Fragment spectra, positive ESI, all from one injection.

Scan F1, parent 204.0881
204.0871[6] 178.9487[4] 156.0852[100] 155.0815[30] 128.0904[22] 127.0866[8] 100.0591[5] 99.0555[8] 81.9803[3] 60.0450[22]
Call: The ion is C8H15N2O2S+. The selected precursor is its M+1 isotope peak. Eluted at 1.1 min.

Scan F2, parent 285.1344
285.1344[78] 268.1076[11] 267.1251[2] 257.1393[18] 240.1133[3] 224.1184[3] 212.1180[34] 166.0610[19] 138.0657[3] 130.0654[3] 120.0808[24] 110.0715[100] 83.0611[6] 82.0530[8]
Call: [M+H]+ of C15H16N4O2; probably CYCLO(-HIS-PHE), O=C1NC(Cc2cnc[nH]2)C(=O)NC1Cc1ccccc1 or a near isomer. Confidence 0.71. Eluted at 1.1 min.
Assigned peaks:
285.1344 = C15H17N4O2+ (precursor)
268.1076 = C15H14N3O2+ loss of NH3
257.1393 = C14H17N4O+ loss of CO
212.1180 = C13H14N3+ loss of C2H3NO2
166.0610 = C7H8N3O2+ loss of C8H9N
120.0808 = C8H10N+ loss of C7H7N3O2
110.0715 = C5H8N3+ loss of C10H9NO2
83.0611 = C4H7N2+
Structure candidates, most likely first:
CYCLO(-HIS-PHE), O=C1NC(Cc2cnc[nH]2)C(=O)NC1Cc1ccccc1 as [M+H]+ 71%
Phe-his, NC(Cc1ccccc1)C(=O)NC(Cc1cnc[nH]1)C(=O)O as [M+H-H2O]+ 9%
something else 20%

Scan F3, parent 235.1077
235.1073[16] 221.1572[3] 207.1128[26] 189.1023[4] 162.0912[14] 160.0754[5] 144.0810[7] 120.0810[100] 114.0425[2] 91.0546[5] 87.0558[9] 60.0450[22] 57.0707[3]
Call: [M+H]+ of C12H14N2O3; a weak lead is CYCLO(-PHE-SER), O=C1NC(Cc2ccccc2)C(=O)NC1CO or something close to it. Confidence 0.62. Eluted at 1.1 min.
Assigned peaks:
235.1073 = C12H15N2O3+ (precursor)
207.1128 = C11H15N2O2+ loss of CO
162.0912 = C10H12NO+ loss of C2H3NO2
160.0754 = C10H10NO+ loss of C2H5NO2
144.0810 = C10H10N+ loss of C2H5NO3
120.0810 = C8H10N+ loss of C4H5NO3
91.0546 = C7H7+ loss of C5H8N2O3
87.0558 = C3H7N2O+ loss of C9H8O2
60.0450 = C2H6NO+ loss of C10H9NO2
Structure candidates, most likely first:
CYCLO(-PHE-SER), O=C1NC(Cc2ccccc2)C(=O)NC1CO as [M+H]+ 62%
Ser-phe, NC(CO)C(=O)NC(Cc1ccccc1)C(=O)O as [M+H-H2O]+ 6%
something else 32%

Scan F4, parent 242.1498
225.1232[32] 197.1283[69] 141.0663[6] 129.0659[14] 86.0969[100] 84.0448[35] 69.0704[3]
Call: [M+H]+ of C11H19N3O3; a weak lead is CC(C)CC1NC(=O)C(CCC(N)=O)NC1=O or something close to it. Confidence 0.64. Eluted at 1.1 min.
Assigned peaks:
225.1232 = C11H17N2O3+ loss of NH3
197.1283 = C10H17N2O2+ loss of CH3NO
141.0663 = C6H9N2O2+ loss of C5H11NO
129.0659 = C5H9N2O2+ loss of C6H11NO
86.0969 = C5H12N+ loss of C6H8N2O3
84.0448 = C4H6NO+ loss of C7H14N2O2
Structure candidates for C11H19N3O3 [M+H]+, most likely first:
CC(C)CC1NC(=O)C(CCC(N)=O)NC1=O 64%
3-(5-butan-2-yl-3,6-dioxopiperazin-2-yl)propanamide, CCC(C)C1NC(=O)C(CCC(N)=O)NC1=O (in silico) 3%
something else 33%

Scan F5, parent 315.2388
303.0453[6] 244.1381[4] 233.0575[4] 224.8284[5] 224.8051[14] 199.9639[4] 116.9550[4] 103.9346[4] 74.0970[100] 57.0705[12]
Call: By mass alone: 74.0970 C4H12N+. Ranked ion formulas (unconfirmed): C15H31N4O3+ (31% of fragment height). Eluted at 1.2 min.

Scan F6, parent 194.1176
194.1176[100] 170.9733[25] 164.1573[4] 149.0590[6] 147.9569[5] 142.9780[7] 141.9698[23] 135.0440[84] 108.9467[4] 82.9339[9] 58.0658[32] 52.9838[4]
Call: C11H16NO2+; most likely C11H15NO2 as [M+H]+. No structure assigned. A better scan would help confirm this. Confidence 0.85. Eluted at 1.2 min.
Assigned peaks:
194.1176 = C11H16NO2+ (precursor)
149.0590 = C9H9O2+ loss of C2H7N
135.0440 = C8H7O2+ loss of C3H9N
58.0658 = C3H8N+ loss of C8H8O2

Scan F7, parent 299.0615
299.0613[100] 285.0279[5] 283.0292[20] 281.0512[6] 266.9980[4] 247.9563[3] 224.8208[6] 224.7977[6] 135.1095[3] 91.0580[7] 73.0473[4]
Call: Reads as metal adduct ion. Confidence 0.52. Eluted at 1.2 min.

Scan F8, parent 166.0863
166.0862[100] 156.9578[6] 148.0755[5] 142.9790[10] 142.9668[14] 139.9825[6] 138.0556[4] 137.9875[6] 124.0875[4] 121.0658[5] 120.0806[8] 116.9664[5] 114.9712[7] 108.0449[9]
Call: The ion is C9H12NO2+. Eluted at 1.2 min.

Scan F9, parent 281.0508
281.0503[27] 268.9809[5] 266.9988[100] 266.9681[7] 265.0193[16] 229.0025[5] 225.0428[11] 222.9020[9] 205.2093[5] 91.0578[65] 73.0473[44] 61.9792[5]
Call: Reads as siloxane background ion. Confidence 0.95. Eluted at 1.2 min.

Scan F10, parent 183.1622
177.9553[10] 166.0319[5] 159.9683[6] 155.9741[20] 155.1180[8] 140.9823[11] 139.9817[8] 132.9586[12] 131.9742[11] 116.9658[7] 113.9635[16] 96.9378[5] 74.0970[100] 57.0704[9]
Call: By mass alone: 74.0970 C4H12N+. Eluted at 1.3 min.

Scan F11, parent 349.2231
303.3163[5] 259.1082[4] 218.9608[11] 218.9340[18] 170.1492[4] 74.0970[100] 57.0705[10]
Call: By mass alone: 74.0970 C4H12N+. Ranked ion formulas (unconfirmed): C18H29N4O3+ (37% of fragment height). Eluted at 1.4 min.

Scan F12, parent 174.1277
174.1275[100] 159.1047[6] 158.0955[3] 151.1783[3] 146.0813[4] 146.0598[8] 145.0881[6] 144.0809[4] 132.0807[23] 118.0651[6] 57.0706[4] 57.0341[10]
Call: Likely 2,2,4-Trimethyl-1,2-dihydroquinoline, CC1=CC(C)(C)Nc2ccccc21 (C12H15N, [M+H]+). Confidence 0.77. Eluted at 1.4 min.
Assigned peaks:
174.1275 = C12H16N+ (precursor)
159.1047 = C11H13N+•
145.0881 = C10H11N+•
144.0809 = C10H10N+ loss of C2H6
132.0807 = C9H10N+ loss of C3H6
118.0651 = C8H8N+ loss of C4H8
57.0706 = C4H9+ loss of C8H7N
Structure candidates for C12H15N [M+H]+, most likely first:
2,2,4-Trimethyl-1,2-dihydroquinoline, CC1=CC(C)(C)Nc2ccccc21 77%
something else 23%

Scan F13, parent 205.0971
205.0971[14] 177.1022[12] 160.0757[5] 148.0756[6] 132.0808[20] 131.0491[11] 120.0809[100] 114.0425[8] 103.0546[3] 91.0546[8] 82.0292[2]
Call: [M+H]+ of C11H12N2O2; a weak lead is O=C1CNC(=O)C(Cc2ccccc2)N1 or something close to it. Confidence 0.58. Eluted at 1.5 min.
Assigned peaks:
205.0971 = C11H13N2O2+ (precursor)
177.1022 = C10H13N2O+ loss of CO
160.0757 = C10H10NO+ loss of CH3NO
148.0756 = C9H10NO+ loss of C2H3NO
132.0808 = C9H10N+ loss of C2H3NO2
131.0491 = C9H7O+ loss of C2H6N2O
120.0809 = C8H10N+ loss of C3H3NO2
91.0546 = C7H7+ loss of C4H6N2O2
Structure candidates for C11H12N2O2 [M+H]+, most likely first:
O=C1CNC(=O)C(Cc2ccccc2)N1 58%
something else 42%

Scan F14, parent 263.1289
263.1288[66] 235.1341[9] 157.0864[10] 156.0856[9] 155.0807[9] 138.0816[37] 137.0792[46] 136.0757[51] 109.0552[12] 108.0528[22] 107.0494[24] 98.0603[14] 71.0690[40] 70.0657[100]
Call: By mass alone: 157.0864 C8H13O3+, 107.0494 C7H7O+, 98.0603 C5H8NO+, 70.0657 C4H8N+. Eluted at 1.5 min.

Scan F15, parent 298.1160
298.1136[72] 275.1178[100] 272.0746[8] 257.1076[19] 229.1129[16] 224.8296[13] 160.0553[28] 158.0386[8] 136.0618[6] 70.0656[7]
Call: By mass alone: 136.0618 C5H6N5+, 70.0656 C4H8N+. Eluted at 1.6 min.

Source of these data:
Species: Escherichia coli
Acquired on: Q Exactive HF
Study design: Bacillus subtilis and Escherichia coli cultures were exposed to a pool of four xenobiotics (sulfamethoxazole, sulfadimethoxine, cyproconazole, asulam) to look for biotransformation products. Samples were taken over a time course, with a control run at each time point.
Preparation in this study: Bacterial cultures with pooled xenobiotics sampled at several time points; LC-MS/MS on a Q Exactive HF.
Treatment: control (no xenobiotics)
Time: time point 3
Method: Q Exactive HF
Data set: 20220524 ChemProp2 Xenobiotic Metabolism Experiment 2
